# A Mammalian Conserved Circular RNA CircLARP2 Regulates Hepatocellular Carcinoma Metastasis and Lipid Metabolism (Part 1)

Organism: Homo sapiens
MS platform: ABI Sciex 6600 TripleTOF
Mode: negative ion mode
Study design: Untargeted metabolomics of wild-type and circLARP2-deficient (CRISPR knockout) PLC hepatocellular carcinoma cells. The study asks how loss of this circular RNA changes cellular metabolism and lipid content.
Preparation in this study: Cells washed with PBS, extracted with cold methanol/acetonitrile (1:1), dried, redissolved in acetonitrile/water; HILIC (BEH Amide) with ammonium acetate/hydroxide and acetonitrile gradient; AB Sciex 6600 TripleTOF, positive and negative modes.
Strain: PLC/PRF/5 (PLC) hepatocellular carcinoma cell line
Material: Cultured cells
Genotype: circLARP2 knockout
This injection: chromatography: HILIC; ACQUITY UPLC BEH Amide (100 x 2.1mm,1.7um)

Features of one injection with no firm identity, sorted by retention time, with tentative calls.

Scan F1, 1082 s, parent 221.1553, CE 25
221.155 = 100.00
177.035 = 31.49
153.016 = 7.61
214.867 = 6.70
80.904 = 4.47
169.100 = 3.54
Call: Ion formula C14H21O2-; adduct and structure open. Possibly formed in the source. The spectrum may be mixed.

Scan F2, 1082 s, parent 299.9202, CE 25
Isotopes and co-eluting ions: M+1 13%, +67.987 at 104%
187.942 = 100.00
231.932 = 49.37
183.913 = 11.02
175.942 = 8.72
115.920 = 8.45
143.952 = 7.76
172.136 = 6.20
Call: Likely inorganic or metal-containing ion. Estimated probability 0.80.

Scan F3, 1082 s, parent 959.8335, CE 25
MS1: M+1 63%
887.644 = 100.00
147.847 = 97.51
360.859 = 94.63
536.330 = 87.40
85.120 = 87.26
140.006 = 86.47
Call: Best ion formula, uncertain: C60H111O8-. A better scan would help confirm this. Much of the strong signal is not assigned to this ion.

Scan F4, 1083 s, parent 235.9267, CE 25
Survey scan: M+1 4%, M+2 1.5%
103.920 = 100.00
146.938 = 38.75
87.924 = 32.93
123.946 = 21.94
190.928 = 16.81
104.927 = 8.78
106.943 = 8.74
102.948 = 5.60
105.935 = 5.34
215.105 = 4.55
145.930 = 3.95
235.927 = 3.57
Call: Likely inorganic or metal-containing ion. Estimated probability 0.80.

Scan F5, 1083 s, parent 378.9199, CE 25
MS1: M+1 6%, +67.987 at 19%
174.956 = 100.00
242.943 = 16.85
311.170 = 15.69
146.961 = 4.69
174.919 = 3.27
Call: Likely inorganic or metal-containing ion. Estimated probability 0.80.

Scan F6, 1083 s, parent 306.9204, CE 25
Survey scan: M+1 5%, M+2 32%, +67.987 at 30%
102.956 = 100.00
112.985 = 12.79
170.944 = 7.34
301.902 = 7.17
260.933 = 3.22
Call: Likely inorganic or metal-containing ion. Estimated probability 0.80.

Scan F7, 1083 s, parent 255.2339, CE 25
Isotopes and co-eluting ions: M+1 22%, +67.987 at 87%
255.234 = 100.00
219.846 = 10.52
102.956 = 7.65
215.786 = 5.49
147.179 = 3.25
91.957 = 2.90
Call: Best ion formula, uncertain: C16H31O2-.

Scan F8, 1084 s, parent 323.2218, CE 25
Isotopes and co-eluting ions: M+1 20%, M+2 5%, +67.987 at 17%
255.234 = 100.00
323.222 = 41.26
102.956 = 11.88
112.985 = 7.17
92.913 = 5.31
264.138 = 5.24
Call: Best ion formula, uncertain: C17H32NaO4-. Another ion of the same compound would help confirm this. Estimated probability 0.80.
Peak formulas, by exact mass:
  255.234 C16H31O2-
  323.222 C17H32NaO4- precursor

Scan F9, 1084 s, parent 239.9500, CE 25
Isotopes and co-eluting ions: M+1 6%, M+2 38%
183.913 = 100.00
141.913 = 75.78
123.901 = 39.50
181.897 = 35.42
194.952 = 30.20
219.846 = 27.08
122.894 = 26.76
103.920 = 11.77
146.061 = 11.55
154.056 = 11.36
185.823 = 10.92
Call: Likely inorganic or metal-containing ion. Estimated probability 0.80.

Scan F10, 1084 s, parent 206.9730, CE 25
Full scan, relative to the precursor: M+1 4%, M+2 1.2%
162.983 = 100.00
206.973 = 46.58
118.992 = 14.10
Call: Likely inorganic or metal-containing ion. A better scan would help confirm this. Estimated probability 0.78.

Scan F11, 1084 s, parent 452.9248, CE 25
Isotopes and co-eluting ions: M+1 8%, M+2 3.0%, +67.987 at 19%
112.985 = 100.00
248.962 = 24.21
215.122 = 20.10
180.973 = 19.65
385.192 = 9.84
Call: Likely inorganic or metal-containing ion. Estimated probability 0.80.

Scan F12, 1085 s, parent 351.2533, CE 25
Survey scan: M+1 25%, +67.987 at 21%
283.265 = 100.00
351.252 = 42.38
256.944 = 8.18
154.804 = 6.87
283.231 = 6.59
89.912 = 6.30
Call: Best ion formula, uncertain: C19H36NaO4-. Another ion of the same compound would help confirm this. Estimated probability 0.68.
Peak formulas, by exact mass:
  283.265 C18H35O2-
  351.252 C19H36NaO4- precursor

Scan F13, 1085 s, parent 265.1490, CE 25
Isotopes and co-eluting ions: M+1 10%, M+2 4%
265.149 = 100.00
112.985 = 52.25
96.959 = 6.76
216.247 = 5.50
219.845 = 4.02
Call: Best ion formula, uncertain: C12H25O4S-.

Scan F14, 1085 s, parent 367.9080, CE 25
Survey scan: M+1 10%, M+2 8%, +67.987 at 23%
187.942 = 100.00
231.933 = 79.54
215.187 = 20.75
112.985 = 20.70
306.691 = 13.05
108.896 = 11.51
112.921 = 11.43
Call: Likely inorganic or metal-containing ion. Estimated probability 0.80.

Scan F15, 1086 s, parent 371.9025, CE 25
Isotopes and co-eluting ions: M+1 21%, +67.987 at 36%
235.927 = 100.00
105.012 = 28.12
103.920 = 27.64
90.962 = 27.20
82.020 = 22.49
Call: Likely inorganic or metal-containing ion. Estimated probability 0.65.

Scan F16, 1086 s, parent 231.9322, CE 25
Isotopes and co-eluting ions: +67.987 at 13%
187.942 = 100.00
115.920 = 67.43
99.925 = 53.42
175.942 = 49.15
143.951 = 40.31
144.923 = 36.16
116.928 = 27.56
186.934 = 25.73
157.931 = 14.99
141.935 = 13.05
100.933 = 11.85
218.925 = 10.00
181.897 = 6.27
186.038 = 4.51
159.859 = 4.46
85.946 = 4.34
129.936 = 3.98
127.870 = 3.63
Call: Likely inorganic or metal-containing ion. Estimated probability 0.80.

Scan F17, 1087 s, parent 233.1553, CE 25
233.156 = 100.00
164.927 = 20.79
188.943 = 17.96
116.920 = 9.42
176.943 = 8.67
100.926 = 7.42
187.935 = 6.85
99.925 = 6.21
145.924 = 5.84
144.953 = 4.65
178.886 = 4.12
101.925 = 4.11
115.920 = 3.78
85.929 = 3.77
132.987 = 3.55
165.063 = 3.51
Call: Likely inorganic or metal-containing ion. Estimated probability 0.80. The spectrum may be mixed.

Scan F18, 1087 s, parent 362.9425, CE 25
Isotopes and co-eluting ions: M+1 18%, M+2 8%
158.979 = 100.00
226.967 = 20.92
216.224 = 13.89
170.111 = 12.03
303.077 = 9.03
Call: Likely inorganic or metal-containing ion. A better scan would help confirm this. Estimated probability 0.78.

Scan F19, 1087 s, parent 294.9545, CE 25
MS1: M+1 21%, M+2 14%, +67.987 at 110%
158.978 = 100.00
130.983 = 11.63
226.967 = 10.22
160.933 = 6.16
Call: Likely inorganic or metal-containing ion. A better scan would help confirm this. Estimated probability 0.78.
